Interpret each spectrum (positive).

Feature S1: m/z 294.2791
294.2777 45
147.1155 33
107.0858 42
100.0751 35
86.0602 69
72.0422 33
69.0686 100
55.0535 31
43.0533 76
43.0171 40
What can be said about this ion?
Ion formula probably C19H36NO+. It comes off at 9.6 min.
Chance of each structure for C19H35NO [M+H]+: CCCCCCC1CCC2CCCCC23CCC(CO)N13, p=10%; none of these, p=90%

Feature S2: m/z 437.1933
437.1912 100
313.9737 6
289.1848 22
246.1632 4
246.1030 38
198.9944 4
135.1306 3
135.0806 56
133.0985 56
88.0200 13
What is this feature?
Ion formula probably C24H30NaO6+. It comes off at 9.6 min.

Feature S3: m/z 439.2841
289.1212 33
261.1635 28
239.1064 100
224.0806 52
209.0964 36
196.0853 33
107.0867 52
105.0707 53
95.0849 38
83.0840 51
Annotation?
Ion formula probably C28H39O4+. It comes off at 9.5 min.

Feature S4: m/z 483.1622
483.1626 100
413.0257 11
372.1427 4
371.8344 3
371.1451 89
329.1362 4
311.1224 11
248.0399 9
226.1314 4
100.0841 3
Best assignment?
Candidate ion formulas, none certain: C21H27N2O11+ 0.09. It comes off at 9.3 min.

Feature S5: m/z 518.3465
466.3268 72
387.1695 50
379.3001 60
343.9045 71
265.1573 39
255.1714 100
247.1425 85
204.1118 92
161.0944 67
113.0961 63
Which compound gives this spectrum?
Fragments with one fitting formula: 113.0961 C7H13O+. It comes off at 10.0 min.

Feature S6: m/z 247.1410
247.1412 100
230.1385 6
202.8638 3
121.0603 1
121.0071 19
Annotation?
The ion is C12H20N2NaO2+. This ion alone may not settle the call. It comes off at 9.7 min.

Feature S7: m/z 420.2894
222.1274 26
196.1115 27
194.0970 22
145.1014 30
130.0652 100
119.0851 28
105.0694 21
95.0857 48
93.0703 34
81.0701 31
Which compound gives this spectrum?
C28H38NO2+; most likely C28H37NO2 as [M+H]+. No structure assigned. It comes off at 9.2 min.

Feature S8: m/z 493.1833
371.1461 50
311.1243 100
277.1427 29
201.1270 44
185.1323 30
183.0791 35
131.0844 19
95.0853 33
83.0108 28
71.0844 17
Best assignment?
Ion formula probably C26H30NaO8+. It comes off at 10.2 min.
Chance of each structure for C26H30O8 [M+Na]+: Astellolide A, CC(=O)OCC1(C)CCCC2(COC(C)=O)C3=C(CC(OC(=O)c4ccccc4)C12)C(=O)OC3, p=31%; CC(=O)OC1(C)CC(OC(=O)c2ccccc2)C2C(OC(=O)C2(C)OC(C)=O)C2C(C)=CCC21 (in silico), p=3%; none of these, p=66%

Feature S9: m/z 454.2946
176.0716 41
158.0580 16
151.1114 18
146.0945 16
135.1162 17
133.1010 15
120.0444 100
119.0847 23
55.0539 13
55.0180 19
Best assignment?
Ion formula probably C28H40NO4+. It comes off at 10.1 min.

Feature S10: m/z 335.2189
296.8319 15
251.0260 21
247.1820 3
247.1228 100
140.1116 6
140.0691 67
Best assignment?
Ion formula probably C18H32NaO4+. A better scan would help confirm this. Much of the strong signal is not assigned to this ion. It comes off at 9.4 min.

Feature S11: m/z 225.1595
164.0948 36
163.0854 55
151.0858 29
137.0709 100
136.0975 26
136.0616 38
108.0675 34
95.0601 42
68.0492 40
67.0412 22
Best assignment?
C12H21N2O2+; most likely C12H20N2O2 as [M+H]+. No structure assigned. It comes off at 10.0 min.
Chance of each structure for C12H20N2O2 [M+H]+: Aspergillic acid, CCC(C)c1cnc(CC(C)C)c(=O)n1O, p=50%; 3,6-di(butan-2-yl)-1-hydroxypyrazin-2-one, CCC(C)c1ncc(C(C)CC)n(O)c1=O, p=9%; none of these, p=41%

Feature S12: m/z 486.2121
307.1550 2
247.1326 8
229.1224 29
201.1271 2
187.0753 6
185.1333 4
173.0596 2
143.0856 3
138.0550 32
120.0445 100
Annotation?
Fragments with one fitting formula: 138.0550 C7H8NO2+. Candidate ion formulas, none certain: C26H32NO8+ 0.86. It comes off at 9.8 min.

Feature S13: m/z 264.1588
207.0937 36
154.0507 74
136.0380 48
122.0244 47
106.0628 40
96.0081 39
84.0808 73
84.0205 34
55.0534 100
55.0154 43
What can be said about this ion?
C15H22NO3+; most likely C15H21NO3 as [M+H]+. No structure assigned. It comes off at 9.7 min.

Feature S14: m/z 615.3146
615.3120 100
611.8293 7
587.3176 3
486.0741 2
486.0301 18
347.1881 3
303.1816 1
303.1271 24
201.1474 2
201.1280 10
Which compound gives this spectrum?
Neutral losses: CO to 587.3176. C33H44N4NaO6+; most likely C33H44N4O6 as [M+Na]+. No structure assigned. Likely class: Carboxylic acids and derivatives. This ion alone may not settle the call. It comes off at 9.7 min.

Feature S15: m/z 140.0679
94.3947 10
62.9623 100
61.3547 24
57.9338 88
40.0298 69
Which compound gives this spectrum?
Ion formula probably C5H11NNaO2+. A better scan would help confirm this. Much of the strong signal is not assigned to this ion. It comes off at 9.8 min.

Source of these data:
Organism or sample type: Aspergillus section Flavi
MS platform: Agilent Quadrupole Time-of-Flight LC/MS
Time: 7 days
Material: agar culture plugs
Medium: Czapek yeast agar (CYA)
Extract: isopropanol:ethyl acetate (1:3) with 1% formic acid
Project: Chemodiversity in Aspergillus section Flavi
